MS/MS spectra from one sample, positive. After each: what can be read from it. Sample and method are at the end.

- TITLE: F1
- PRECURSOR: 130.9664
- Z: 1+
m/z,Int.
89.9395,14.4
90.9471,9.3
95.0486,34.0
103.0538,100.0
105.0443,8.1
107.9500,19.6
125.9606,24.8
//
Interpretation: Probably not a sample metabolite as such: iron adduct ion, FeC2H5NO2+. A better scan would help confirm this. Elutes at 362 s.

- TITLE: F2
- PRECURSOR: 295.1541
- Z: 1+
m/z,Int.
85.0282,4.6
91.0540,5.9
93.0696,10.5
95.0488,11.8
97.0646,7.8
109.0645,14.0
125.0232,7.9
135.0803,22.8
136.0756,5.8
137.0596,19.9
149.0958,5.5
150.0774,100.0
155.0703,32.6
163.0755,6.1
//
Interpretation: C16H23O5+; most likely C16H22O5 as [M+H]+. No structure assigned. Elutes at 367 s.
Peaks:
- 85.0282: C4H5O2+
- 91.0540: C7H7+
- 93.0696: C7H9+
- 95.0488: C6H7O+
- 97.0646: C6H9O+
- 109.0645: C7H9O+
- 125.0232: C6H5O3+
- 135.0803: C9H11O+
- 137.0596: C8H9O2+
- 149.0958: C10H13O+
- 155.0703: C8H11O3+
- 163.0755: C10H11O2+

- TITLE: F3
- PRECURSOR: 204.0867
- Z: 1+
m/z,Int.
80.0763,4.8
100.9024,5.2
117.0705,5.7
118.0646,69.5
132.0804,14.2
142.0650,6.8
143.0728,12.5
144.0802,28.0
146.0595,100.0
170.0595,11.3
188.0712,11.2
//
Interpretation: Tentative composition C8H14NO5+. This spectrum alone may not be enough to confirm it. Some main peaks are unassigned, so the spectrum may be mixed. Elutes at 368 s.

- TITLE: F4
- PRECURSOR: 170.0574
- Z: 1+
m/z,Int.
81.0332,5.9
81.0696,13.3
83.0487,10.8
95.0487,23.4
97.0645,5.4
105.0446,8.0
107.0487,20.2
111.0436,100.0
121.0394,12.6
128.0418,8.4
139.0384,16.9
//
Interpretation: Fragments with one fitting formula: 139.0384 C7H7O3+, 111.0436 C6H7O2+, 107.0487 C7H7O+, 105.0446 C6H5N2+, 97.0645 C6H9O+, 95.0487 C6H7O+, 81.0332 C5H5O+. Elutes at 370 s.

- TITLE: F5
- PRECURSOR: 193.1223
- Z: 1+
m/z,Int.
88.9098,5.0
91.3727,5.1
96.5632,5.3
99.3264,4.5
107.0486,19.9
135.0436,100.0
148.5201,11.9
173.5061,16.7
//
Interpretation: C12H17O2+; most likely C12H16O2 as [M+H]+. No structure assigned. Elutes at 379 s.
Possible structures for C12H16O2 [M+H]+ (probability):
- Benzyl isovalerate, CC(C)CC(=O)OCc1ccccc1 (0.35)
- other (0.65)
Peaks:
- 107.0486: C7H7O+ (loss of C5H10O)
- 135.0436: C8H7O2+ (loss of C4H10)

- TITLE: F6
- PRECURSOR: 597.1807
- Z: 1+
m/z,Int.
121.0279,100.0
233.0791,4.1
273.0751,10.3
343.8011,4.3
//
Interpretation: Tentative composition C27H33O15+. Elutes at 382 s.
Peaks:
- 121.0279: C7H5O2+
- 233.0791: C13H13O4+
- 273.0751: C15H13O5+

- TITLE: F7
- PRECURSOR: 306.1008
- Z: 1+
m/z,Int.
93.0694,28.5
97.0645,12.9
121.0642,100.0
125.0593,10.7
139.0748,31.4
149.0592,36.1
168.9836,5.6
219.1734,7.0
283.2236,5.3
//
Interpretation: Tentative composition C12H20NO6S+. Elutes at 385 s.
Peaks:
- 93.0694: C7H9+
- 97.0645: C6H9O+
- 121.0642: C8H9O+
- 125.0593: C7H9O2+
- 139.0748: C8H11O2+
- 149.0592: C9H9O2+

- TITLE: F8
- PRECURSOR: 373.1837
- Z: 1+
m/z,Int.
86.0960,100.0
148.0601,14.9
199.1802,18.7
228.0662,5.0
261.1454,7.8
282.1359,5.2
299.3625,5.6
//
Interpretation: Fragments with one fitting formula: 148.0601 C5H10NO4+, 86.0960 C5H12N+. Elutes at 385 s.

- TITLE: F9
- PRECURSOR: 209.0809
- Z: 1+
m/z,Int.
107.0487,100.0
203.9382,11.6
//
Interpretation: C11H13O4+; most likely C11H12O4 as [M+H]+. No structure assigned. Elutes at 386 s.
Peaks:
- 107.0487: C7H7O+

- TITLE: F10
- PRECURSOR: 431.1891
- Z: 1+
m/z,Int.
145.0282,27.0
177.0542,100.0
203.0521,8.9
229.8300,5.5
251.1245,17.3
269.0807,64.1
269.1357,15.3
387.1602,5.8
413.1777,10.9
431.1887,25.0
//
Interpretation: C18H32NaO10+; most likely C18H32O10 as [M+Na]+. No structure assigned. Elutes at 387 s.
Peaks:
- 145.0282: C9H5O2+
- 177.0542: C10H9O3+
- 203.0521: C6H12NaO6+
- 251.1245: C12H20NaO4+
- 269.1357: C12H22NaO5+
- 387.1602: C16H28NaO9+ (loss of C2H4O)
- 413.1777: C18H30NaO9+ (loss of H2O)
- 431.1887: precursor

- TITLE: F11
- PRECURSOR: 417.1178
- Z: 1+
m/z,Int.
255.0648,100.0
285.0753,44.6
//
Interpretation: [M+H]+ of C21H20O9; probably Daidzin, O=c1c(-c2ccc(O)cc2)coc2cc(OC3OC(CO)C(O)C(O)C3O)ccc12 or a near isomer. Elutes at 394 s.
Possible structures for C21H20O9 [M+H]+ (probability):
- Daidzin, O=c1c(-c2ccc(O)cc2)coc2cc(OC3OC(CO)C(O)C(O)C3O)ccc12 (0.23)
- O=c1cc(-c2ccccc2)oc2cc(OC3OC(CO)C(O)C(O)C3O)cc(O)c12 (0.05)
- other (0.72)
Peaks:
- 255.0648: C15H11O4+
- 285.0753: C16H13O5+

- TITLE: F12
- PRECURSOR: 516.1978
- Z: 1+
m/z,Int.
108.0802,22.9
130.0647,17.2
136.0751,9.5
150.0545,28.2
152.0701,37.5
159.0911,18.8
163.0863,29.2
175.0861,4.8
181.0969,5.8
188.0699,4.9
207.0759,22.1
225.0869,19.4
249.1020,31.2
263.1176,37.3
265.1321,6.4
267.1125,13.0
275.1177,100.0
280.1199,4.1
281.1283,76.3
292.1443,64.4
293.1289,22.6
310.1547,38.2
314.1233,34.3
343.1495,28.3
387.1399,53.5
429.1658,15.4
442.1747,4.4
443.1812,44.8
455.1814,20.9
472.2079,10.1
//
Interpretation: C25H30N3O9+; most likely C25H29N3O9 as [M+H]+. No structure assigned. Elutes at 397 s.
Possible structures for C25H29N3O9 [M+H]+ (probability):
- Cc1ncc(COC2OC(CO)C(O)C(O)C2O)c(C2NC(C(=O)O)Cc3c2[nH]c2ccccc32)c1O (in silico) (0.21)
- other (0.79)
Peaks:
- 108.0802: C7H10N+
- 130.0647: C9H8N+
- 136.0751: C8H10NO+
- 150.0545: C8H8NO2+
- 152.0701: C8H10NO2+
- 159.0911: C10H11N2+
- 163.0863: C9H11N2O+
- 175.0861: C10H11N2O+
- 181.0969: C9H13N2O2+
- 188.0699: C11H10NO2+
- 207.0759: C10H11N2O3+
- 225.0869: C10H13N2O4+
- 249.1020: C16H13N2O+
- 263.1176: C17H15N2O+
- 265.1321: C17H17N2O+
- 267.1125: C16H15N2O2+
- 275.1177: C18H15N2O+
- 281.1283: C17H17N2O2+
- 292.1443: C18H18N3O+
- 310.1547: C18H20N3O2+
- 314.1233: C14H20NO7+
- 343.1495: C15H23N2O7+

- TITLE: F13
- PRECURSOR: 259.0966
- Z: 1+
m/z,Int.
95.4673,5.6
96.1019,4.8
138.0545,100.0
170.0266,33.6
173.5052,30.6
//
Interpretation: The ion is C15H15O4+. A better scan would help confirm this. Some main peaks are unassigned, so the spectrum may be mixed. Elutes at 402 s.

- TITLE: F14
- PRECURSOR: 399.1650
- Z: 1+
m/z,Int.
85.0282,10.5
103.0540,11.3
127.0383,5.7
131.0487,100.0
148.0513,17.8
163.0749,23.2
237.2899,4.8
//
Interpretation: [M+H-H2O]+ of C19H28O10; a weak lead is COc1cc(C=CCO)ccc1OC(CO)COC1OC(CO)C(O)C(O)C1O or something close to it. Elutes at 404 s.
Possible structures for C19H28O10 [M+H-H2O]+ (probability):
- COc1cc(C=CCO)ccc1OC(CO)COC1OC(CO)C(O)C(O)C1O (0.14)
- COc1cc(C=CCOC(CO)COC2OC(CO)C(O)C(O)C2O)ccc1O (0.04)
- other (0.82)
Peaks:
- 85.0282: C4H5O2+
- 103.0540: C8H7+
- 127.0383: C6H7O3+
- 131.0487: C9H7O+
- 148.0513: C9H8O2+•
- 163.0749: C10H11O2+

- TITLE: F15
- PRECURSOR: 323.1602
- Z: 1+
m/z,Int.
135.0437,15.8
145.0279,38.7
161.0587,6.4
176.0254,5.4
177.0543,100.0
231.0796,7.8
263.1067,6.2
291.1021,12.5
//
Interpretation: C16H23N2O5+; most likely C16H22N2O5 as [M+H]+. No structure assigned. Elutes at 405 s.
Peaks:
- 135.0437: C8H7O2+
- 145.0279: C9H5O2+
- 161.0587: C10H9O2+
- 177.0543: C10H9O3+

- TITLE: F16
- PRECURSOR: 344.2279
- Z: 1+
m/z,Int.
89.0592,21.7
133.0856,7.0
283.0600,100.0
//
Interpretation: The ion is C14H34NO8+. Some main peaks are unassigned, so the spectrum may be mixed. Elutes at 405 s.

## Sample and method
Species: Sorghum bicolor
Instrument: Orbitrap Fusion
Preparation in this study: Roots ground under dry ice, methanol-chloroform-water extraction, polar phase concentrated 5x; Acquity HSS T3 UPLC, water/acetonitrile with formic acid, Orbitrap Fusion, positive ESI, data-dependent HCD MS2.
Method: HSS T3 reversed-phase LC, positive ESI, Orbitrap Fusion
Material: root
Strain: accession PI29
Data set: Sorghum Root Metabolomics
Keywords: Sorghum, root, plant
Repository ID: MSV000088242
